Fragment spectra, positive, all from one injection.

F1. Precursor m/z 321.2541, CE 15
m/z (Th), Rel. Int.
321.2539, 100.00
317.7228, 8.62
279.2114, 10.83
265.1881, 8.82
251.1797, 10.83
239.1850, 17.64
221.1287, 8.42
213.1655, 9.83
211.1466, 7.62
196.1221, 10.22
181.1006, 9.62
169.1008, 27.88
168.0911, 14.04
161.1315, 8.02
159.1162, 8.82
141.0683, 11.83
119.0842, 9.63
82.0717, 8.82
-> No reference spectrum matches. Ranked ion formulas (unconfirmed): C19H33N2O2+ (62% of fragment height). It comes off at 15.7 min.

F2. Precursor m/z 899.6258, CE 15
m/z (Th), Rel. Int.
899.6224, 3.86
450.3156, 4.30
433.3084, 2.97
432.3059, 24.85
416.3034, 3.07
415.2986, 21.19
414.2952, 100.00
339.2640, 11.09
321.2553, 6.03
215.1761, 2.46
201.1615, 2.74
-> Composition C52H87N2O10+; not identified further. This scan alone may not settle the call. Estimated probability 0.97. It comes off at 15.7 min.
Candidates for C26H43NO5 [2M+H]+, with the chance of each: 30% Glycoursodeoxycholic acid, CC(CCC(=O)NCC(=O)O)C1CCC2C3C(O)CC4CC(O)CCC4(C)C3CCC12C; 5% glycodeoxycholic acid, CC(CCC(=O)NCC(=O)O)C1CCC2C3CCC4CC(O)CCC4(C)C3CC(O)C12C; 5% Glycohyodeoxycholic acid, CC(CCC(=O)NCC(=O)O)C1CCC2C3CC(O)C4CC(O)CCC4(C)C3CCC12C; 60% not listed

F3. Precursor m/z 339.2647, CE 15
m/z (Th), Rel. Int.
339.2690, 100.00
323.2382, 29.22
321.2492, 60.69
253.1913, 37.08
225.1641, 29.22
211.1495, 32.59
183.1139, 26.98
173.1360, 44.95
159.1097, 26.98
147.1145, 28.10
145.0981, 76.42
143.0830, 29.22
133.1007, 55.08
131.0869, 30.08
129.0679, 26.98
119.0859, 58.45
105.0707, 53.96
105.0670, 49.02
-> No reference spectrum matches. Ranked ion formulas (unconfirmed): C19H35N2O3+ (69% of fragment height). If right, neutral C19H34N2O3, [M+H]+. Assuming C19H35N2O3+: fragment formulas: 321.2492 C19H33N2O2+, 225.1641 C17H21+, 211.1495 C16H19+, 183.1139 C9H15N2O2+, 147.1145 C11H15+, 145.0981 C6H13N2O2+, 133.1007 C10H13+, 129.0679 C10H9+, 119.0859 C9H11+, 105.0707 C8H9+, 105.0670 C3H9N2O2+. It comes off at 15.7 min.

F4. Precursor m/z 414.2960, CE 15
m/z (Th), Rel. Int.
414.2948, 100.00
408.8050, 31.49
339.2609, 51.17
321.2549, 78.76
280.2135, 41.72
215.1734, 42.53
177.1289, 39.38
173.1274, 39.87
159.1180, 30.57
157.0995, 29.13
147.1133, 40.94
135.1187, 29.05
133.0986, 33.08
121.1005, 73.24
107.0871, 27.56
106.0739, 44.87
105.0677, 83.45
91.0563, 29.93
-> Composition C26H40NO3+; not identified further. This scan alone may not settle the call. Some main peaks are unassigned, so the spectrum may be mixed. It comes off at 15.6 min.

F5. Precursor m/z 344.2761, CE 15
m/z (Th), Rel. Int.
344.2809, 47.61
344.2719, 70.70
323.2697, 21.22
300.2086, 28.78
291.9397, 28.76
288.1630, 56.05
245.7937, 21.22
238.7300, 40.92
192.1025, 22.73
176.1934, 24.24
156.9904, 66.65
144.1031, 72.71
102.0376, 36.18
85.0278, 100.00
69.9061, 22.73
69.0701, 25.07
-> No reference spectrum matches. No formula scored well. Fragments with one fitting formula: 144.1031 C7H14NO2+, 69.0701 C5H9+. It comes off at 17.3 min.

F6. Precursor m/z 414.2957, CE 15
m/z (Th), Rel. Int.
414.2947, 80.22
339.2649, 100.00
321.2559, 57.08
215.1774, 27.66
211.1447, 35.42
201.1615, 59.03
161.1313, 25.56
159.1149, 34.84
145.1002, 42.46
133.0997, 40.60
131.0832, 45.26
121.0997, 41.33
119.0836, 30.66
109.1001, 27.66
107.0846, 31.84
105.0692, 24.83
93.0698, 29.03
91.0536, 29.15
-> Likely Glycoursodeoxycholic acid, CC(CCC(=O)NCC(=O)O)C1CCC2C3C(O)CC4CC(O)CCC4(C)C3CCC12C (C26H43NO5, [M+H-2H2O]+). Likely class: Steroids and steroid derivatives. This scan alone may not settle the call. Estimated probability 0.76. It comes off at 15.8 min.
Candidates for C26H43NO5 [M+H-2H2O]+, with the chance of each: 76% Glycoursodeoxycholic acid, CC(CCC(=O)NCC(=O)O)C1CCC2C3C(O)CC4CC(O)CCC4(C)C3CCC12C; 3% glycodeoxycholic acid, CC(CCC(=O)NCC(=O)O)C1CCC2C3CCC4CC(O)CCC4(C)C3CC(O)C12C; 3% Glycohyodeoxycholic acid, CC(CCC(=O)NCC(=O)O)C1CCC2C3CC(O)C4CC(O)CCC4(C)C3CCC12C; 18% not listed
Peak formulas, by exact mass: 414.2947: C26H40NO3+ (precursor); 339.2649: C24H35O+ (C2H5NO2 lost); 321.2559: C24H33+ (C2H7NO3 lost); 215.1774: C16H23+; 201.1615: C15H21+; 161.1313: C12H17+; 159.1149: C12H15+; 145.1002: C11H13+; 133.0997: C10H13+; 131.0832: C10H11+; 121.0997: C9H13+; 119.0836: C9H11+; 109.1001: C8H13+; 107.0846: C8H11+; 105.0692: C8H9+; 93.0698: C7H9+; 91.0536: C7H7+

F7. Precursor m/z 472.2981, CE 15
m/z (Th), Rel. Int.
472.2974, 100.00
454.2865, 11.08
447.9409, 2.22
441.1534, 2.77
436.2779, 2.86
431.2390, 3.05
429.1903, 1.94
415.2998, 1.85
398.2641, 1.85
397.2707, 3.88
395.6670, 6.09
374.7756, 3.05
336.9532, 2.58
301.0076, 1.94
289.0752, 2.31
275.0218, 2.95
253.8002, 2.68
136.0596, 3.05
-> Composition C26H43NNaO5+; not identified further. Another ion of the same compound would help confirm this. It comes off at 15.6 min.

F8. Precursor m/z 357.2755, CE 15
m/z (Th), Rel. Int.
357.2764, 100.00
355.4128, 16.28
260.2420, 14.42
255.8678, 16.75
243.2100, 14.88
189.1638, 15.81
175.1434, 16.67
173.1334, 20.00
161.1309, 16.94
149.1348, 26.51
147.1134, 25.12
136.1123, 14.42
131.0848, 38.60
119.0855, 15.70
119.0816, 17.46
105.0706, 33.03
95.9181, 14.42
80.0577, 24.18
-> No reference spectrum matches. No formula scored well. Fragments with one fitting formula: 136.1123 C9H14N+. It comes off at 19.3 min.

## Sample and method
Instrument: Waters SYNAPT G2-S
